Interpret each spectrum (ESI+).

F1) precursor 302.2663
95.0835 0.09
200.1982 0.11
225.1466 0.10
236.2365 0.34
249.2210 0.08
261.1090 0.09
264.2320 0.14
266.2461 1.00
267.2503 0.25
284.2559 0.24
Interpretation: Ion formula probably C17H36NO3+. A better scan would help confirm this. It comes off at 4.5 min.
Peaks:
284.2559 C17H34NO2+ (loss of H2O)
266.2461 C17H32NO+ (loss of 2 H2O)
249.2210 C17H29O+ (loss of 2 H2O + NH3)
236.2365 C16H30N+ (loss of CH6O3)
200.1982 C12H26NO+
95.0835 C7H11+

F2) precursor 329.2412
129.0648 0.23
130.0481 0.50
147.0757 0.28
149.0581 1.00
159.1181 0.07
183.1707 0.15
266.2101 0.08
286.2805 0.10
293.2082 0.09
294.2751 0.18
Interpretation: Tentatively 5-amino-2-(dodecanoylamino)-5-oxopentanoic acid, CCCCCCCCCCCC(=O)NC(CCC(N)=O)C(=O)O or a related isomer (C17H32N2O4, [M+H]+). A better scan would help confirm this. It comes off at 4.9 min.
Peaks:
266.2101 C16H28NO2+ (loss of CH5NO2)
149.0581 C9H9O2+
147.0757 C5H11N2O3+
130.0481 C5H8NO3+
129.0648 C5H9N2O2+
Candidates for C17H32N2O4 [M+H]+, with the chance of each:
5-amino-2-(dodecanoylamino)-5-oxopentanoic acid, CCCCCCCCCCCC(=O)NC(CCC(N)=O)C(=O)O: 0.52
none of these: 0.48

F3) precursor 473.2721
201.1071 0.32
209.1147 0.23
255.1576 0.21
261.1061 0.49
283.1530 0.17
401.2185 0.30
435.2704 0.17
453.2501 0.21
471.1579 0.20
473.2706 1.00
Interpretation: Ion formula probably C24H41O9+. Another ion of the same compound would help confirm this. Some main peaks are unassigned, so the spectrum may be mixed. It comes off at 4.6 min.

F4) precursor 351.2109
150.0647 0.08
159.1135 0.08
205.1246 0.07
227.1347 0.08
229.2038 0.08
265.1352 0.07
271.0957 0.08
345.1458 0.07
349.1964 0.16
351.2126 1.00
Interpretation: Ion formula probably C18H32NaO5+. Another ion of the same compound would help confirm this. It comes off at 4.4 min.

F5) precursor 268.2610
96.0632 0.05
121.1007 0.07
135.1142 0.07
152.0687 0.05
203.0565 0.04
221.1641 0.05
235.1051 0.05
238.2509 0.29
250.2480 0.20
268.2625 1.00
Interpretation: Ion formula probably C17H34NO+. A better scan would help confirm this. It comes off at 5.1 min.

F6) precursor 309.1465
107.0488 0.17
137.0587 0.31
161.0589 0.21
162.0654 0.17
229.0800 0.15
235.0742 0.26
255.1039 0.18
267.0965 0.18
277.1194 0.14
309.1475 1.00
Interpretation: Ion C20H21O3+, likely [M+H]+ of C20H20O3; structure open. It comes off at 4.7 min.
Peaks:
309.1475 C20H21O3+ precursor
277.1194 C19H17O2+ (loss of CH4O)
235.0742 C16H11O2+ (loss of C4H10O)
161.0589 C10H9O2+
137.0587 C8H9O2+
107.0488 C7H7O+

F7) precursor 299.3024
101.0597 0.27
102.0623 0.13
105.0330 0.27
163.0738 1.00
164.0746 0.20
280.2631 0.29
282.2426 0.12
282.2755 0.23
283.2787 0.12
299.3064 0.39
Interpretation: Ion formula probably C18H39N2O+. A better scan would help confirm this. Some main peaks are unassigned, so the spectrum may be mixed. It comes off at 5.0 min.

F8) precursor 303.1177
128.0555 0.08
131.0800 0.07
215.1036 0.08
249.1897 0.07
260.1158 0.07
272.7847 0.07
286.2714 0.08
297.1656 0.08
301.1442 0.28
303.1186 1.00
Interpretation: Ion formula probably C15H20NaO5+. Another ion of the same compound would help confirm this. It comes off at 5.0 min.

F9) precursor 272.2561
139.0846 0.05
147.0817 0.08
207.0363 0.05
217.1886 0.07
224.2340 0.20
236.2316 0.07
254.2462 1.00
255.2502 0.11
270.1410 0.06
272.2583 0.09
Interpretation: Ion formula probably C16H34NO2+. It comes off at 4.8 min.
Peaks:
272.2583 C16H34NO2+ precursor
254.2462 C16H32NO+ (loss of H2O)
224.2340 C15H30N+ (loss of CH4O2)

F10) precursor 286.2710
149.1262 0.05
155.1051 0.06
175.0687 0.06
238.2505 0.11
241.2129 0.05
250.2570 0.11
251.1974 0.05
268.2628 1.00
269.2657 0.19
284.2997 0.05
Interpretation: Ion formula probably C17H36NO2+. A better scan would help confirm this. It comes off at 5.1 min.
Peaks:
268.2628 C17H34NO+ (loss of H2O)
241.2129 C15H29O2+ (loss of C2H7N)
238.2505 C16H32N+ (loss of CH4O2)
155.1051 C9H15O2+

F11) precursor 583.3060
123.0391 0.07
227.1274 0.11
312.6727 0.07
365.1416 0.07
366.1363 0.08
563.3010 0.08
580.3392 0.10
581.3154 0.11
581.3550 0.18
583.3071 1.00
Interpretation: Composition C28H48NaO11+; not identified further. Another ion of the same compound would help confirm this. It comes off at 4.9 min.
Peaks:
583.3071 C28H48NaO11+ precursor
227.1274 C12H19O4+
123.0391 C5H8NaO2+

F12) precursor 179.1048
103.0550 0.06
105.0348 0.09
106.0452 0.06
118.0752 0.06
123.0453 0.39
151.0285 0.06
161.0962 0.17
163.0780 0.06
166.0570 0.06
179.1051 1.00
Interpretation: Ion formula probably C11H15O2+. A better scan would help confirm this. It comes off at 4.7 min.

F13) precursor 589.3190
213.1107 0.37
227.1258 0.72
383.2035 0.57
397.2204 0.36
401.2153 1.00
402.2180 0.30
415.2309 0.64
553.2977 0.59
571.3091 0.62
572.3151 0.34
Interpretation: Ion formula probably C29H49O12+. It comes off at 5.0 min.
Peaks:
571.3091 C29H47O11+ (loss of H2O)
553.2977 C29H45O10+ (loss of 2 H2O)
415.2309 C21H35O8+
401.2153 C20H33O8+
397.2204 C21H33O7+
383.2035 C20H31O7+
227.1258 C12H19O4+
213.1107 C11H17O4+

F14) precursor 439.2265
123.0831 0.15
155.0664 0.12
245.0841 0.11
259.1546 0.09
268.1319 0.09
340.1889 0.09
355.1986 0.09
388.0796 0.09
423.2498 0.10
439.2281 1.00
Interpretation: Ion formula probably C21H36NaO8+. Another ion of the same compound would help confirm this. It comes off at 4.6 min.

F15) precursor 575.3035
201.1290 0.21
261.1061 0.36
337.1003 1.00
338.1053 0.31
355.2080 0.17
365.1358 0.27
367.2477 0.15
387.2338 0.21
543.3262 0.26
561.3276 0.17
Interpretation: Composition C28H47O12+; not identified further. A better scan would help confirm this. Some main peaks are unassigned, so the spectrum may be mixed. It comes off at 4.9 min.

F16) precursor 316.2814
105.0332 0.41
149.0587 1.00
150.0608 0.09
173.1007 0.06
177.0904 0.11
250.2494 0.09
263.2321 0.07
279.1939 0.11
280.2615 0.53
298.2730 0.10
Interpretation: Ion formula probably C18H38NO3+. A better scan would help confirm this. It comes off at 4.7 min.

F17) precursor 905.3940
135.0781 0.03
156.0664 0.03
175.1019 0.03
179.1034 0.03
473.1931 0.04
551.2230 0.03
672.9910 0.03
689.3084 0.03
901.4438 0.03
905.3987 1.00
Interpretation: Ion formula probably C40H66NaO21+. Another ion of the same compound would help confirm this. It comes off at 4.6 min.

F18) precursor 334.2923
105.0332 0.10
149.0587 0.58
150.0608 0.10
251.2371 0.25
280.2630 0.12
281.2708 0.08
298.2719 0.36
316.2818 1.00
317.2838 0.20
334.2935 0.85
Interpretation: Ion formula probably C18H40NO4+. Another ion of the same compound would help confirm this. It comes off at 4.7 min.
Peaks:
334.2935 C18H40NO4+ precursor
316.2818 C18H38NO3+ (loss of H2O)
298.2719 C18H36NO2+ (loss of 2 H2O)
280.2630 C18H34NO+ (loss of 3 H2O)
251.2371 C17H31O+ (loss of CH9NO3)

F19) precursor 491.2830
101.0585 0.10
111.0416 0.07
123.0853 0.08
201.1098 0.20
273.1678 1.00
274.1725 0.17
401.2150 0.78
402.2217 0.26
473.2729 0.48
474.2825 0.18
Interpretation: [M+H]+ of C24H42O10; best candidate, uncertain: O=C(CCCCC(=O)OCCCCOC(=O)CCCCC(=O)OCCCCO)OCCCCO. A better scan would help confirm this. It comes off at 4.6 min.
Peaks:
473.2729 C24H41O9+ (loss of H2O)
401.2150 C20H33O8+ (loss of C4H10O2)
273.1678 C14H25O5+
201.1098 C10H17O4+
111.0416 C6H7O2+
101.0585 C5H9O2+
Candidates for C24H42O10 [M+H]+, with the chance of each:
O=C(CCCCC(=O)OCCCCOC(=O)CCCCC(=O)OCCCCO)OCCCCO: 0.54
none of these: 0.46

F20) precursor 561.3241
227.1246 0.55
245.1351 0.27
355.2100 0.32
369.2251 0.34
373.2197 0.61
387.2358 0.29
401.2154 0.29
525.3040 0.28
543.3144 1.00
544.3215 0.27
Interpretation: Ion formula probably C28H49O11+. It comes off at 4.9 min.
Peaks:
543.3144 C28H47O10+ (loss of H2O)
525.3040 C28H45O9+ (loss of 2 H2O)
401.2154 C20H33O8+
387.2358 C20H35O7+
373.2197 C19H33O7+
369.2251 C20H33O6+
355.2100 C19H31O6+
245.1351 C12H21O5+
227.1246 C12H19O4+

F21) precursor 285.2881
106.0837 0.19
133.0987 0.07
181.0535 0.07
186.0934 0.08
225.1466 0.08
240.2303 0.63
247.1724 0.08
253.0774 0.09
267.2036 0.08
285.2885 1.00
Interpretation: Ion formula probably C17H37N2O+. A better scan would help confirm this. It comes off at 4.5 min.

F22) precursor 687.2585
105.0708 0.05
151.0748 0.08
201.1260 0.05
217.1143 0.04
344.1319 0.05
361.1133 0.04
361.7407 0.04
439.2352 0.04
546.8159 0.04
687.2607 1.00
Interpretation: Ion formula probably C30H48KO15+. Class: Carboxylic acids and derivatives. Another ion of the same compound would help confirm this. It comes off at 4.8 min.
Peaks:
687.2607 C30H48KO15+ precursor
361.1133 C15H21O10+
201.1260 C14H17O+
151.0748 C9H11O2+
105.0708 C8H9+

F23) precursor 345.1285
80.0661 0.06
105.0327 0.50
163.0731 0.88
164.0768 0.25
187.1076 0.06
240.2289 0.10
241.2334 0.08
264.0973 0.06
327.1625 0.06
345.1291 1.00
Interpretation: Ion C17H22NaO6+, likely [M+Na]+ of C17H22O6; structure open. Another ion of the same compound would help confirm this. It comes off at 4.7 min.
Peaks:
345.1291 C17H22NaO6+ precursor
187.1076 C11H16NaO+
105.0327 C7H5O+

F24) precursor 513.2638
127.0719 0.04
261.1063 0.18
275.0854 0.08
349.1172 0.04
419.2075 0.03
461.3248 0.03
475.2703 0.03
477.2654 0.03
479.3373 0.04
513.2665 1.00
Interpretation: Composition C24H42NaO10+; not identified further. Another ion of the same compound would help confirm this. It comes off at 4.7 min.

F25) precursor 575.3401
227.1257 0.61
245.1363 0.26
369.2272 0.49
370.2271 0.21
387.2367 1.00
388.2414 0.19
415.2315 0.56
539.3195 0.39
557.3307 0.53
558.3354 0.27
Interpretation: Ion formula probably C29H51O11+. It comes off at 5.1 min.
Peaks:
557.3307 C29H49O10+ (loss of H2O)
539.3195 C29H47O9+ (loss of 2 H2O)
415.2315 C21H35O8+
387.2367 C20H35O7+
369.2272 C20H33O6+
245.1363 C12H21O5+
227.1257 C12H19O4+

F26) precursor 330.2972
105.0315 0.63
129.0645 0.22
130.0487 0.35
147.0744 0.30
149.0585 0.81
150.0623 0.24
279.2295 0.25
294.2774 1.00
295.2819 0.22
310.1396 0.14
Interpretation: Ion formula probably C19H40NO3+. A better scan would help confirm this. It comes off at 4.9 min.

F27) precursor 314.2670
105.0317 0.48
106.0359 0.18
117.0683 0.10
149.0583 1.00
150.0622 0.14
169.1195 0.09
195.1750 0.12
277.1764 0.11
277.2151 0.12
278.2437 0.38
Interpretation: Ion formula probably C18H36NO3+. A better scan would help confirm this. It comes off at 4.4 min.

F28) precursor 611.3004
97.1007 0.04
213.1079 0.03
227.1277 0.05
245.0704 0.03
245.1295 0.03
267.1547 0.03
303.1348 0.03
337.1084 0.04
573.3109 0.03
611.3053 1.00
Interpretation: Ion formula probably C29H48NaO12+. It comes off at 5.0 min.
Peaks:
611.3053 C29H48NaO12+ precursor
227.1277 C12H19O4+
213.1079 C9H18NaO4+
97.1007 C7H13+

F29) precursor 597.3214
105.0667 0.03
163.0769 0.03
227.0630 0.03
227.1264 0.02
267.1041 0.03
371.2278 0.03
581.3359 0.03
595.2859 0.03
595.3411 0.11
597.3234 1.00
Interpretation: Composition C29H50NaO11+; not identified further. Another ion of the same compound would help confirm this. It comes off at 5.1 min.

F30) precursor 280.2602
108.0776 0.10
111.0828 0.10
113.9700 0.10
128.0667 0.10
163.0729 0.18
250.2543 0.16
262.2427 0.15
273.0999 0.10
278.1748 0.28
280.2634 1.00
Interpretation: Ion formula probably C18H34NO+. A better scan would help confirm this. It comes off at 4.7 min.

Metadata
Sample origin: Homo sapiens
Instrument: maXis
Sample: material: skin swab
Dataset: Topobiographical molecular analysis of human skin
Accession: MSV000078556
